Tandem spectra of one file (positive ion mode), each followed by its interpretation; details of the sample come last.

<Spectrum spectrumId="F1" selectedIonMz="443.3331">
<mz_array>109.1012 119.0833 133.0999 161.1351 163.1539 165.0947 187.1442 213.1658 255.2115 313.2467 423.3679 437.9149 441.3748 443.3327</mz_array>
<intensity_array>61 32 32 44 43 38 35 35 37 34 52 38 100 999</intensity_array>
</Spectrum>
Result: Small ions: 109.1012 C8H13+. No confident formula. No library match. RT = 6.6 min

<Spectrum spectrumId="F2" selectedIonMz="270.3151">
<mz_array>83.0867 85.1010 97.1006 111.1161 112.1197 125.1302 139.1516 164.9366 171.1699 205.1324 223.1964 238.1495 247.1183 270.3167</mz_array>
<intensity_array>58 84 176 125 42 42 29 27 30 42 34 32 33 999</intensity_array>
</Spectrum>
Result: Ion formula probably C18H40N+. RT = 6.6 min

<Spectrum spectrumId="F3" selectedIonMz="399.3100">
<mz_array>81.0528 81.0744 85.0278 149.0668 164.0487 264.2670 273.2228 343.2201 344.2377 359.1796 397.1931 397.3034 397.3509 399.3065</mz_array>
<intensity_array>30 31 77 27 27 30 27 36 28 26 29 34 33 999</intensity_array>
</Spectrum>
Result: Small ions: 85.0278 C4H5O2+. No confident formula. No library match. RT = 6.6 min

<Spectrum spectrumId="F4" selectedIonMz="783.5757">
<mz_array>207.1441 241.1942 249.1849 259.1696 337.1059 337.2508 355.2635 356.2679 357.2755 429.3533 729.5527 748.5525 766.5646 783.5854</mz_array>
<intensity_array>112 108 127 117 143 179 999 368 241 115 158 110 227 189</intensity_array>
<annotation>"" "C18H25+" "C16H25O2+" "C17H23O2+" "C20H17O5+" "" "C24H35O2+" "" "" "C32H45+" "" "" "" "C48H79O8+ precursor"</annotation>
</Spectrum>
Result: [M+H]+ of C48H78O8; a weak lead is CC(CCC(=O)O)C1CCC2C3C(O)CC4CC(OC(=O)CCC(C)C5CCC6C7C(O)CC8CC(O)CCC8(C)C7CC(O)C56C)CCC4(C)C3CCC12C or something close to it. Likely class: Steroids and steroid derivatives. A better scan would help confirm this. Estimated probability 0.50. RT = 6.6 min.
Possible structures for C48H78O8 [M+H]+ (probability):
- CC(CCC(=O)O)C1CCC2C3C(O)CC4CC(OC(=O)CCC(C)C5CCC6C7C(O)CC8CC(O)CCC8(C)C7CC(O)C56C)CCC4(C)C3CCC12C: 31%
- CC(CCC(=O)OC1CCC2(C)C(C1)CC(O)C1C2CC(O)C2(C)C(C(C)CCC(=O)O)CCC12)C1CCC2C3C(O)CC4CC(O)CCC4(C)C3CCC12C: 7%
- CC(CCC(=O)OC1CCC2(C)C(C1)CC(O)C1C2CC(O)C2(C)C(C(C)CCC(=O)O)CCC12)C1CCC2C3CCC4CC(O)CCC4(C)C3CC(O)C12C: 6%
- CC(CCC(=O)O)C1CCC2C3CC(OOC4CC5C6CCC(C(C)CCC(=O)O)C6(C)CCC5C5(C)CCC(O)CC45)C4CC(O)CCC4(C)C3CCC12C: 5%
- CC(CCC(=O)O)C1CCC2C3C(O)CC4CC(OC(=O)CCC(C)C5CCC6C7C(O)C(O)C8CC(O)CCC8(C)C7CCC56C)CCC4(C)C3CCC12C (in silico): 4%
- something else: 47%

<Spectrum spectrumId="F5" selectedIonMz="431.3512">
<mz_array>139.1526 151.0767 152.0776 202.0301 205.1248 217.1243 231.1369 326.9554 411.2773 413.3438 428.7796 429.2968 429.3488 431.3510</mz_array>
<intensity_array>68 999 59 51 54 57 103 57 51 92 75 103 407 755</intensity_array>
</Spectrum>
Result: Ion formula probably C28H47O3+. A better scan would help confirm this. RT = 6.6 min

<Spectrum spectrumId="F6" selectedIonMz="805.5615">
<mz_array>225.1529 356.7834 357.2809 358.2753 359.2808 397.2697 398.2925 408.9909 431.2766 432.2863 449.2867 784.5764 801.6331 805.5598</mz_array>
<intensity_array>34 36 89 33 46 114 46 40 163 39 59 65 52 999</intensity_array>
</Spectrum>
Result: Composition C48H78NaO8+; not identified further. This ion alone may not settle the call. RT = 6.7 min

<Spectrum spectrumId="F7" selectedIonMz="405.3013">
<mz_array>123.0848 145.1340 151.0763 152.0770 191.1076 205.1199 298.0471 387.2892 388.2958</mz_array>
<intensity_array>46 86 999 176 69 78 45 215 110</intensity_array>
<annotation>"" "" "C9H11O2+" "" "C12H15O2+" "" "" "C25H39O3+ loss of H2O" "C25H40O3+•"</annotation>
</Spectrum>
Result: Ion formula probably C25H41O4+. A better scan would help confirm this. Estimated probability 0.77. RT = 6.7 min

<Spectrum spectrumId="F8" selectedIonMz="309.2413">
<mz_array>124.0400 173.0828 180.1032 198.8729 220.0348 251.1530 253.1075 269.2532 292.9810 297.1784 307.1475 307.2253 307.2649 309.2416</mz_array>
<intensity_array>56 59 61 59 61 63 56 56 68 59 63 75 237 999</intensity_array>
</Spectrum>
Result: Ion formula probably C19H33O3+. A better scan would help confirm this. RT = 6.7 min

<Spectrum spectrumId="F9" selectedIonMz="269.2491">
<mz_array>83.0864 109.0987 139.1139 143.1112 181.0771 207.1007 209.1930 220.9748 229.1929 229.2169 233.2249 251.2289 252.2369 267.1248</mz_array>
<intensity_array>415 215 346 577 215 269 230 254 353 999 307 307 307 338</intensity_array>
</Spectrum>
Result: Small ions: 83.0864 C6H11+. No confident formula. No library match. RT = 6.7 min

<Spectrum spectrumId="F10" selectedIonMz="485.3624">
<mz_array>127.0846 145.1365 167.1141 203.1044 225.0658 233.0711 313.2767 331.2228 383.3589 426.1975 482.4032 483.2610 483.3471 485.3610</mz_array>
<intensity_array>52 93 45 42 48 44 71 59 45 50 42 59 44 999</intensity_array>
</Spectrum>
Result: Ion formula probably C31H49O4+. A better scan would help confirm this. RT = 6.9 min

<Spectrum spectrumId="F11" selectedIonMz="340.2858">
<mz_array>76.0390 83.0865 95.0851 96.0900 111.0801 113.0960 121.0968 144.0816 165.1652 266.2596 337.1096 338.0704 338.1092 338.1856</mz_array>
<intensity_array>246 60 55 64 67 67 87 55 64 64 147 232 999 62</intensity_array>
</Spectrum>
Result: Composition C20H38NO3+; not identified further. Some main peaks are unassigned, so the spectrum may be mixed. RT = 6.9 min

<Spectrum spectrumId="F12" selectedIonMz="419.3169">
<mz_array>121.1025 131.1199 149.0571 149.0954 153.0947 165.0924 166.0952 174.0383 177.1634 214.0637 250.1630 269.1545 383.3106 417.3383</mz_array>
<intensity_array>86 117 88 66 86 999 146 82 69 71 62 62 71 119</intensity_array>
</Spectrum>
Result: Ion formula probably C26H43O4+. RT = 7.0 min

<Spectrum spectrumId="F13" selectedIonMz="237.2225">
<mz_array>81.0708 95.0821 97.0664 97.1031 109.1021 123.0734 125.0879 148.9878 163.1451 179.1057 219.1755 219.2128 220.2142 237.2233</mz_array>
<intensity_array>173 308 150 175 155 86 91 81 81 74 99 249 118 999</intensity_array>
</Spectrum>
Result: Ion formula probably C16H29O+. RT = 7.0 min

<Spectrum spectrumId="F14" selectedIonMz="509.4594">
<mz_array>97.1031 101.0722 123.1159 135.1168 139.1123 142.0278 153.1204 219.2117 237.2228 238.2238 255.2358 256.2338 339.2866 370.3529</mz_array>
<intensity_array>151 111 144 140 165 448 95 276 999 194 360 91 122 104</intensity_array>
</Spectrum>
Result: Composition C32H61O4+; not identified further. A better scan would help confirm this. RT = 7.0 min

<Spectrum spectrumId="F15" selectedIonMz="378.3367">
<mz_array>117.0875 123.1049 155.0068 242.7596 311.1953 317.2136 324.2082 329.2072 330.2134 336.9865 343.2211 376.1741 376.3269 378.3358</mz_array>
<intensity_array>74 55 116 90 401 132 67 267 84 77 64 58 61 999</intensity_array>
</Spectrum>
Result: Ion formula probably C22H45NNaO2+. This ion alone may not settle the call. RT = 7.0 min

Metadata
Organism or sample type: Homo sapiens
Acquired on: impact
Clinical group: healthy
Method: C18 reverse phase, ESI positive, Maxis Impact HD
Material: feces
Extract: ethanol-water (9:1)
Time: day 2
Data set: Malawi Legume Study
